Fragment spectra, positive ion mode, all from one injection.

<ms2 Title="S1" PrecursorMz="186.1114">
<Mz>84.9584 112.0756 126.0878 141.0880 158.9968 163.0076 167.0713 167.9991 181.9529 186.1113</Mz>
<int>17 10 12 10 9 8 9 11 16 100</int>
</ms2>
Tentative composition C9H16NO3+. This scan alone may not settle the call. tR 1.8 min.

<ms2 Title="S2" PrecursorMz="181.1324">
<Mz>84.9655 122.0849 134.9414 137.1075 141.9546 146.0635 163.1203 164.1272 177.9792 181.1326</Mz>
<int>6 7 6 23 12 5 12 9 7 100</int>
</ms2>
Fragments with one fitting formula: 137.1075 C8H13N2+. No formula scored well. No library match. tR 1.9 min.

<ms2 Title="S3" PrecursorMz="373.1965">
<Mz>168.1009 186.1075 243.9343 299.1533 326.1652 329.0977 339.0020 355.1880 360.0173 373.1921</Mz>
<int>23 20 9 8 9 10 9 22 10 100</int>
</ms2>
No formula scored well. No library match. tR 2.3 min.

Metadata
Sample origin: Homo sapiens
Acquired on: impact
Time: day 0
Clinical group: healthy
Method: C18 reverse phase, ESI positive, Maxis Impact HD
Extract: ethanol-water (9:1)
Material: feces
Title: Malawi Legume Study
Keywords: Stool, metabolomics
MassIVE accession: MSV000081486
